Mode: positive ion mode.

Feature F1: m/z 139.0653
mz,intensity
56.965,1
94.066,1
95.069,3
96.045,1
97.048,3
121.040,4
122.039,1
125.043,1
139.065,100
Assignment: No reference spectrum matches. Formula: undetermined. The spectrum may be mixed. Eluted at 5.5 min. CE 35.

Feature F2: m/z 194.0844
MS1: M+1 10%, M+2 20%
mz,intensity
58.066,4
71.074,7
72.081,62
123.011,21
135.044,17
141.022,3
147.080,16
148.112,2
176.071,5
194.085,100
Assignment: Tentative composition C7H16NO3S+. Eluted at 5.6 min. CE 35.

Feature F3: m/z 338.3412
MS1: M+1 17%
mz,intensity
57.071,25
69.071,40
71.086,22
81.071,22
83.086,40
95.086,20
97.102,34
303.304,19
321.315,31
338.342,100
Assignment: C22H44NO+; most likely C22H43NO as [M+H]+. No structure assigned. Class: Fatty Acyls. Eluted at 5.7 min. CE 35.

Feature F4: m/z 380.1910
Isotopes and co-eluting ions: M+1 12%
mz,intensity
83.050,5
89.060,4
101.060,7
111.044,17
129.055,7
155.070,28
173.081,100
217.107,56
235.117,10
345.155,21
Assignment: Tentatively O=C(O)CCCCC(=O)OCCOCCOC(=O)CCCCC(=O)O (C16H26O9, [M+NH4]+). Class: Carboxylic acids and derivatives. Eluted at 5.6 min. CE 35.
Structure candidates for C16H26O9 [M+NH4]+, most likely first: O=C(O)CCCCC(=O)OCCOCCOC(=O)CCCCC(=O)O (0.56); something else (0.44)

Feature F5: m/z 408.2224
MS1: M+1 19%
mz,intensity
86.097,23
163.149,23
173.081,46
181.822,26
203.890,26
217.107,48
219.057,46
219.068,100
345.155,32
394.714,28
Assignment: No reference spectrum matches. Formula: undetermined. By mass alone: 163.149 C12H19+, 86.097 C5H12N+. Often a marker: 86.097 (leucine or isoleucine immonium); isomers are possible. Eluted at 5.6 min. CE 35.

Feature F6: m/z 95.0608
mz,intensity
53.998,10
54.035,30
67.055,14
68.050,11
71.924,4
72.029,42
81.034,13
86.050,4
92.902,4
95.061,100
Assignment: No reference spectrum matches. Formula: undetermined. The spectrum may be mixed. Eluted at 5.5 min. CE 35.

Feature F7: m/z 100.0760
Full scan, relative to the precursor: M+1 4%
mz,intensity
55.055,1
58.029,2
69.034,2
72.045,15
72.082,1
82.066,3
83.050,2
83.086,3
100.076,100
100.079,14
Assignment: C5H10NO+; most likely C5H9NO as [M+H]+. No structure assigned. Eluted at 5.7 min. CE 35.
Structure candidates for C5H9NO [M+H]+, most likely first: Butyl isocyanate, CCCCN=C=O (0.17); 4-ethylazetidin-2-one, CCC1CC(=O)N1 (0.07); something else (0.76)

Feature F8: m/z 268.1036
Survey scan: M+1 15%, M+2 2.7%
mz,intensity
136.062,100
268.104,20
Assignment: Composition C10H14N5O4+; not identified further. A better scan would help confirm this. Eluted at 5.5 min. CE 35.
Structure candidates for C10H13N5O4 [M+H]+, most likely first: 2-(hydroxymethyl)-5-(2-imino-1H-purin-9-yl)oxolane-3,4-diol, N=c1nc2c(c[nH]1)ncn2C1OC(CO)C(O)C1O (0.12); Adenosine, Nc1ncnc2c1ncn2C1OC(CO)C(O)C1O (0.06); 2-(6-aminopurin-9-yl)-5-methoxyoxolane-3,4-diol, COC1OC(n2cnc3c(N)ncnc32)C(O)C1O (0.04); something else (0.78)

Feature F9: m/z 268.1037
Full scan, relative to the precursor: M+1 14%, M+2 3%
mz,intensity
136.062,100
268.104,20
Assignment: Likely Adenosine, Nc1ncnc2c1ncn2C1OC(CO)C(O)C1O (C10H13N5O4, [M+H]+). A better scan would help confirm this. Eluted at 5.7 min. CE 35.
Structure candidates for C10H13N5O4 [M+H]+, most likely first: Adenosine, Nc1ncnc2c1ncn2C1OC(CO)C(O)C1O (0.73); something else (0.27)

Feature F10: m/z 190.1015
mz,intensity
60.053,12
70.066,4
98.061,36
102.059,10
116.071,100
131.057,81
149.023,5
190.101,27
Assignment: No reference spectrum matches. Formula: undetermined. By mass alone: 98.061 C5H8NO+. The spectrum may be mixed. Eluted at 5.5 min. CE 35.

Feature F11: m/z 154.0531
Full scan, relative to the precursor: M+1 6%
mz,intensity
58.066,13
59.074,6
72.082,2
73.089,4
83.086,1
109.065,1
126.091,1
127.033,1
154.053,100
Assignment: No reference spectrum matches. Formula: undetermined. Eluted at 5.6 min. CE 35.

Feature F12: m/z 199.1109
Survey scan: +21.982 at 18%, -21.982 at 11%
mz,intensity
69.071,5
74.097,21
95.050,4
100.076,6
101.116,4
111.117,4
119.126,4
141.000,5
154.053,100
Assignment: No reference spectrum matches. Formula: undetermined. Precursor loses C2H7N to 154.053. Eluted at 5.6 min. CE 35.

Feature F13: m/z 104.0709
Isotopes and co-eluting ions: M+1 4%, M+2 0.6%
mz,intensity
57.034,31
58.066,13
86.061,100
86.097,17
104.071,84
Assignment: Likely 3-aminoisobutanoic acid, CC(CN)C(=O)O (C4H9NO2, [M+H]+). Eluted at 5.6 min. CE 35.
Structure candidates for C4H9NO2 [M+H]+, most likely first: 3-aminoisobutanoic acid, CC(CN)C(=O)O (0.80); something else (0.20)

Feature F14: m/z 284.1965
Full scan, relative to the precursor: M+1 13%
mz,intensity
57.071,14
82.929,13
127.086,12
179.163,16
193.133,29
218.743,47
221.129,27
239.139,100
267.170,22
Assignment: Tentative composition C14H26N3O3+. Eluted at 5.5 min. CE 35.

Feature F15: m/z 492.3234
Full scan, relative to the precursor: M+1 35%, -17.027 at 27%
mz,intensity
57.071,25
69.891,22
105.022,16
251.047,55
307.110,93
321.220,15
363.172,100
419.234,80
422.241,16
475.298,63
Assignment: C28H47NO4P+; most likely C28H43O4P as [M+NH4]+. No structure assigned. Class: Organic phosphoric acids and derivatives. Eluted at 5.6 min. CE 35.
Structure candidates for C28H43O4P [M+NH4]+, most likely first: bis(2,4-ditert-butylphenyl) hydrogen phosphate, CC(C)(C)c1ccc(OP(=O)(O)Oc2ccc(C(C)(C)C)cc2C(C)(C)C)c(C(C)(C)C)c1 (0.62); something else (0.38)

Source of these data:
Instrument: Q Exactive
Preparation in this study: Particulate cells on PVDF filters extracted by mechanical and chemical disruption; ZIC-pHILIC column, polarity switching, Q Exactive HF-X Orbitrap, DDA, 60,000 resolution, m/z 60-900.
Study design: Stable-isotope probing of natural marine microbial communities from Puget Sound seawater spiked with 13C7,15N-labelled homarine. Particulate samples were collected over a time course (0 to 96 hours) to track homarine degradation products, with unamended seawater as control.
Treatment: 13C7,15N-labelled homarine
Time: 48 hours
Latitude and longitude as deposited: 48.15 N, 123.01 W
Dose: 90 nM
Material: marine particulate matter on filter
Setting: Puget Sound seawater, 8 m depth, summer
Method: HILIC positive mode DDA
Study: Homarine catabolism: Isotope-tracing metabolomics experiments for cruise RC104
